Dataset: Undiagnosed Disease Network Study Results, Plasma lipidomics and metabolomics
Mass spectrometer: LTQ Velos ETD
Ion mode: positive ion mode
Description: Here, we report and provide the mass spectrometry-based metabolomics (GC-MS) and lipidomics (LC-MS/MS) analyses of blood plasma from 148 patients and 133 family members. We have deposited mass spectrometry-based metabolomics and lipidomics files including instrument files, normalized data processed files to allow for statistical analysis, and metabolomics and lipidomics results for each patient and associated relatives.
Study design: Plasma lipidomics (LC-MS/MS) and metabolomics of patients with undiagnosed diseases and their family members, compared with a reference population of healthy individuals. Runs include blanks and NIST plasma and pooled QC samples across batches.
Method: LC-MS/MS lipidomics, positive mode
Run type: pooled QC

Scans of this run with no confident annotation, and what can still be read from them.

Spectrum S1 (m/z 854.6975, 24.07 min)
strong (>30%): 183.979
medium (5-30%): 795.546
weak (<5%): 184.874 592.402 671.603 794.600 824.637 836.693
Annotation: Tentative composition C50H97NO7P+. A better scan would help confirm this.

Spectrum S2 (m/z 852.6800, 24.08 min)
strong (>30%): 184.073 [C5H15NO4P+]
weak (<5%): 125.000
Annotation: Likely the lipid PC O-42:4 (C50H94NO7P, [M+H]+).

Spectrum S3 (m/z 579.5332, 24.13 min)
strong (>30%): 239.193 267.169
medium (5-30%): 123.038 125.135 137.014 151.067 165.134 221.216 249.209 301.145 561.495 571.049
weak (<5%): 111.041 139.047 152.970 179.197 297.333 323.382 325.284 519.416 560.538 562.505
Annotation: The ion is C37H71O4+. A better scan would help confirm this.

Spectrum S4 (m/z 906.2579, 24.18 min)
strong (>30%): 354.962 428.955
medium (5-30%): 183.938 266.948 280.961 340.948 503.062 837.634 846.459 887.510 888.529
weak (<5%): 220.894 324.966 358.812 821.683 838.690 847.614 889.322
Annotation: Likely siloxane background ion. A better scan would help confirm this.

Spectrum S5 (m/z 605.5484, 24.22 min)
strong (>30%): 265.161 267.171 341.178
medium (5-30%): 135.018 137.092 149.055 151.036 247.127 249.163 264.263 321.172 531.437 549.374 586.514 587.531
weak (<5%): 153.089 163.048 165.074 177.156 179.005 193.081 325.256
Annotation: The ion is C39H73O4+. A better scan would help confirm this.

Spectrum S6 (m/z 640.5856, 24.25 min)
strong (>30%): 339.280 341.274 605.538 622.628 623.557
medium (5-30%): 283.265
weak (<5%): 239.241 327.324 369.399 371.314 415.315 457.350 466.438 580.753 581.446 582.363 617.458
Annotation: Tentative composition C39H78NO5+. A better scan would help confirm this.

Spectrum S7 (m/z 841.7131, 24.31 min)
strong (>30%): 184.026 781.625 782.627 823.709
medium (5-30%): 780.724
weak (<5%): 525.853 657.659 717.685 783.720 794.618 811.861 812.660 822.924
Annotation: The ion is C49H98N2O6P+. A better scan would help confirm this.

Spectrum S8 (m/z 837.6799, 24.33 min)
strong (>30%): 654.616 778.608 [C44H86NNaO6P+]
medium (5-30%): 146.982 [C2H5NaO4P+] 837.683 [C47H95N2NaO6P+ (precursor)]
weak (<5%): 614.624 632.634
Annotation: Likely the lipid SM 42:1;O2 (C47H95N2O6P, [M+Na]+).

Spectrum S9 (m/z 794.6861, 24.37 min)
strong (>30%): 264.263 614.607 [C38H80NO4+]
medium (5-30%): 616.621 632.624 [C46H80+•]
weak (<5%): 368.391 602.622 [C41H80NO+]
Annotation: Likely the lipid HexCer 42:1;O2 (C48H93NO8, [M+H-H2O]+). A better scan would help confirm this.

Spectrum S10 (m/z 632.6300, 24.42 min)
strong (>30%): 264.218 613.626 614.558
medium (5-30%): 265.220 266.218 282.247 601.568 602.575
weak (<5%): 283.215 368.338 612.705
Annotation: The ion is C42H82NO2+. A better scan would help confirm this. Some main peaks are unassigned, so the spectrum may be mixed.

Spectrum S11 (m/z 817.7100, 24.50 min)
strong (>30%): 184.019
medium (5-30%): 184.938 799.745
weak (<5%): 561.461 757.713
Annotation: Tentative composition C47H98N2O6P+. A better scan would help confirm this.

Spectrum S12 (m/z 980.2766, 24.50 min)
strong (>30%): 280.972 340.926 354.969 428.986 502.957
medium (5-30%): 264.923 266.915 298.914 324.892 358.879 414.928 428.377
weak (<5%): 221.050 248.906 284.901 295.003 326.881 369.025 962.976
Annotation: Likely siloxane background ion. A better scan would help confirm this.

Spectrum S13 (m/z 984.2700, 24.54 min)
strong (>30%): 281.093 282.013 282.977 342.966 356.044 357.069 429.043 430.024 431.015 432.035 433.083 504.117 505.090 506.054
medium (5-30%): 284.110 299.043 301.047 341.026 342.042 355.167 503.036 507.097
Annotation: Likely siloxane background ion. A better scan would help confirm this.

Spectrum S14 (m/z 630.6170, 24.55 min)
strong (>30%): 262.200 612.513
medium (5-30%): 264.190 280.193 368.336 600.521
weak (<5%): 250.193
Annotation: The ion is C42H80NO2+. A better scan would help confirm this. Some main peaks are unassigned, so the spectrum may be mixed.

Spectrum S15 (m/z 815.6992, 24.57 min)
strong (>30%): 184.028 [C8H9O3P+•]
medium (5-30%): 797.702
weak (<5%): 755.710 796.679 799.715
Annotation: Tentatively the lipid SM 42:1;O2 (C47H95N2O6P, [M+H]+). A better scan would help confirm this.
